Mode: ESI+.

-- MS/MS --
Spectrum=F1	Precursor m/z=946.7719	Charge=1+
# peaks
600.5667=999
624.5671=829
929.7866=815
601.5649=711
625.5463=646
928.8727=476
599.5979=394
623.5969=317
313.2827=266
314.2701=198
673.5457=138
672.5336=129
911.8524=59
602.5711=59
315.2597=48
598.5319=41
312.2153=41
Ion formula probably C61H102NO6+. The selected precursor is its M+2 isotope peak. RT = 4161 s

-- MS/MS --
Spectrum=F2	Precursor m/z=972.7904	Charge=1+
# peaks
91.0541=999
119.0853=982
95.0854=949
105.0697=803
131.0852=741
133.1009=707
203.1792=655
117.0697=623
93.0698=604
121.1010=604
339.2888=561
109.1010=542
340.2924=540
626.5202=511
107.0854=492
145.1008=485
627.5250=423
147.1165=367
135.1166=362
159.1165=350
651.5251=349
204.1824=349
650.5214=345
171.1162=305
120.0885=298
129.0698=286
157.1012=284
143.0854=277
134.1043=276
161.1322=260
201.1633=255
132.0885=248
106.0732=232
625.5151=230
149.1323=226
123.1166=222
Low-mass fragments fit 133.1009 C10H13+, 131.0852 C10H11+, 119.0853 C9H11+, 117.0697 C9H9+, 105.0697 C8H9+, 95.0854 C7H11+, 93.0698 C7H9+, 91.0541 C7H7+. Possible markers: 91.0541 (benzyl or tropylium). RT = 4167 s

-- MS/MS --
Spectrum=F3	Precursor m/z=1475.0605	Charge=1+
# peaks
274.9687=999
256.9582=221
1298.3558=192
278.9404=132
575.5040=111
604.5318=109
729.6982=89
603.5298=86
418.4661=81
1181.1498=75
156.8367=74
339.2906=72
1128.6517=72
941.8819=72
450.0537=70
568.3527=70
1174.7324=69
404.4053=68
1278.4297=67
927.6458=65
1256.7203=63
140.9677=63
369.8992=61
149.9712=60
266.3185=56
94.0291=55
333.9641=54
Ion formula probably C81H154NO17P2+. RT = 4169 s

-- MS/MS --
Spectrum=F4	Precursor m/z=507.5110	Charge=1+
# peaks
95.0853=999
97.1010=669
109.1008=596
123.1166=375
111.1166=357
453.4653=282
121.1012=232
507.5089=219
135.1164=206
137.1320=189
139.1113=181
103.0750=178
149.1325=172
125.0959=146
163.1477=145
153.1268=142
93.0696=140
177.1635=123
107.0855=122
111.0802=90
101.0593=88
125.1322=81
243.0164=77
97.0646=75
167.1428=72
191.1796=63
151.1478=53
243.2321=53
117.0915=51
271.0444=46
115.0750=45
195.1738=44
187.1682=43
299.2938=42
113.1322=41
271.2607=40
Ion formula probably C34H67O2+. RT = 4189 s

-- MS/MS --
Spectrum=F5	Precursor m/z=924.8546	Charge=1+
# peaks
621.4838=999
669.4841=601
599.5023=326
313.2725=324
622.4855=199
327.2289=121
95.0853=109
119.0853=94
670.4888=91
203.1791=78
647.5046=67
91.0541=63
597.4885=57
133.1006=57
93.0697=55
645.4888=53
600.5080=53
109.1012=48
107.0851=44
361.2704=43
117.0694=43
Low-mass fragments fit 133.1006 C10H13+, 119.0853 C9H11+, 95.0853 C7H11+, 93.0697 C7H9+, 91.0541 C7H7+. RT = 4190 s

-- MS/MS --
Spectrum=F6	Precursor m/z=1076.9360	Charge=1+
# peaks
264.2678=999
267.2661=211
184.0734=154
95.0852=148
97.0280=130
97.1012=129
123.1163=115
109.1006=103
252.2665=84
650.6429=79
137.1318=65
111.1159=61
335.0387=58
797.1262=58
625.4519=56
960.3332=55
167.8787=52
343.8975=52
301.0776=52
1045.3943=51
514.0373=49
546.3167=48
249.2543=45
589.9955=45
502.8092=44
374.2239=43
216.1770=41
Low-mass fragments fit 137.1318 C10H17+, 123.1163 C9H15+, 111.1159 C8H15+, 109.1006 C8H13+, 97.1012 C7H13+, 95.0852 C7H11+. RT = 4197 s

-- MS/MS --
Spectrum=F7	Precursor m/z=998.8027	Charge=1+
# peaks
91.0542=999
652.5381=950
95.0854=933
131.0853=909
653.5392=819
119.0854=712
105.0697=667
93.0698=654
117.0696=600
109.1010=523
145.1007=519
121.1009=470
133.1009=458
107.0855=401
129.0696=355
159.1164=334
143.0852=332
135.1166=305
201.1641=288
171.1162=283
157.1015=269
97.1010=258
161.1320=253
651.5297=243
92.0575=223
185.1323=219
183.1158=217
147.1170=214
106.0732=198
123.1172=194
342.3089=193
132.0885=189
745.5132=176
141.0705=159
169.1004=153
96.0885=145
Low-mass fragments fit 131.0853 C10H11+, 119.0854 C9H11+, 117.0696 C9H9+, 109.1010 C8H13+, 105.0697 C8H9+, 95.0854 C7H11+, 93.0698 C7H9+, 91.0542 C7H7+. Possible markers: 91.0542 (benzyl or tropylium). RT = 4198 s

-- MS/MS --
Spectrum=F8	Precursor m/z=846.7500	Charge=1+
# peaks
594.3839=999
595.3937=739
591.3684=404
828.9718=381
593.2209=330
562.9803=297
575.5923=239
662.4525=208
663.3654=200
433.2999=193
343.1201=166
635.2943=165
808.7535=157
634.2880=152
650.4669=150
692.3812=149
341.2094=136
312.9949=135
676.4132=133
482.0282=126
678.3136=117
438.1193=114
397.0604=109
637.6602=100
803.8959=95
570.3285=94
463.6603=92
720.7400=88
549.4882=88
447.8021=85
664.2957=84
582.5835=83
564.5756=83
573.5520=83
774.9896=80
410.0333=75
Ion formula probably C53H100NO6+. RT = 4201 s

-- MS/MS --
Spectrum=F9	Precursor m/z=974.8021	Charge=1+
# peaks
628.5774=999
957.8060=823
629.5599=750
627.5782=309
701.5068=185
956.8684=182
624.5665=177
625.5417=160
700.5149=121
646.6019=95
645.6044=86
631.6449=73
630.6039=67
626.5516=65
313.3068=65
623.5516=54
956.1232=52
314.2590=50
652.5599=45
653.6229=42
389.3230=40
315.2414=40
Ion formula probably C63H106NO6+. The selected precursor is its M+2 isotope peak. RT = 4207 s

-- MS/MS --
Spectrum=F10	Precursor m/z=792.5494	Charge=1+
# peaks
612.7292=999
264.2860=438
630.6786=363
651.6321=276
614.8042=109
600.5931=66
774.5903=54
Composition C45H79NO8P+; not identified further. This scan alone may not settle the call. Much of the strong signal is not assigned to this ion. RT = 4208 s

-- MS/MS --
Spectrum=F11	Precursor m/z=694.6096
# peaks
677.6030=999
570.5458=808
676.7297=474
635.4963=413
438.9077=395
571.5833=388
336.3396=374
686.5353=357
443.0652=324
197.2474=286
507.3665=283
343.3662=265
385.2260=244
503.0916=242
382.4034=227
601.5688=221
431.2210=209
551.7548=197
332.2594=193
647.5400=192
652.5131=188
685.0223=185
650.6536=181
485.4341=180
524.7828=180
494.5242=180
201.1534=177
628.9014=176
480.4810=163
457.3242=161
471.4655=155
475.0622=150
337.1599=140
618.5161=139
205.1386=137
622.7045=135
Composition C46H80NO3+; not identified further. This scan alone may not settle the call. RT = 4217 s

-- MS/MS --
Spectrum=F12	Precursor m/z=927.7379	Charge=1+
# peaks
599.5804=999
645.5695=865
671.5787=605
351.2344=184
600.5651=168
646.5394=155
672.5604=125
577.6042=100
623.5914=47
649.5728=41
Composition C59H100NaO6+; not identified further. This scan alone may not settle the call. RT = 4221 s

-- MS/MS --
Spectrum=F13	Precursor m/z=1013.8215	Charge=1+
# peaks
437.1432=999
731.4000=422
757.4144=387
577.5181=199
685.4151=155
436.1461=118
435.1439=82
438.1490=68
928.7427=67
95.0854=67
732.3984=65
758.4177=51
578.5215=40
Ion formula probably C65H109N2O6+. Another ion of the same compound would help confirm this. RT = 4224 s

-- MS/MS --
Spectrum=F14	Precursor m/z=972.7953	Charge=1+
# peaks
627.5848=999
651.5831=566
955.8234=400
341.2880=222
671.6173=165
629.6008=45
Ion formula probably C63H106NO6+. This scan alone may not settle the call. RT = 4229 s

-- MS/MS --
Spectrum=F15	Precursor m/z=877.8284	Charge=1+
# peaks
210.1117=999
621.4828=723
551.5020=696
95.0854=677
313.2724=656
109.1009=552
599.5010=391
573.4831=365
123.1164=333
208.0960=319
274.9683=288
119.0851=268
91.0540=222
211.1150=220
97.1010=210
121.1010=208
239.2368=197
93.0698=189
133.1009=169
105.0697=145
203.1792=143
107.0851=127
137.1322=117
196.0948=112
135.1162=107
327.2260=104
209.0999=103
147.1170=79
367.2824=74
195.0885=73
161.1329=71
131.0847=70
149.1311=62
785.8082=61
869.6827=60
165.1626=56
Ion formula probably C55H109N2O5+. Another ion of the same compound would help confirm this. RT = 4231 s

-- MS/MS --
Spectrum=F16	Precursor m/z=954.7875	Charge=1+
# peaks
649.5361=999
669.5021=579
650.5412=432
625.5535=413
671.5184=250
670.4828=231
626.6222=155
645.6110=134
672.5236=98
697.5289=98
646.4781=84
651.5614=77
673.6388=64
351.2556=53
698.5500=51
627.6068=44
Ion formula probably C63H104NO5+. Another ion of the same compound would help confirm this. RT = 4234 s

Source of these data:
Organism: Mus musculus
MS platform: LTQ Orbitrap Velos
Preparation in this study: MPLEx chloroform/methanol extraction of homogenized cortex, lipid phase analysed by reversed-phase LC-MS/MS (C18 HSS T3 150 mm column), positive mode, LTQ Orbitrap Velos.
Extract: MPLEx chloroform/methanol, lipid phase
Strain: C57BL/6J
Treatment: mock (PBS)
Method: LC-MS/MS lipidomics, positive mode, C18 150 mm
Time: 2 days
Material: brain cortex
Dataset: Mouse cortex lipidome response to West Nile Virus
Keywords: omics, lipidomics, WNV
Repository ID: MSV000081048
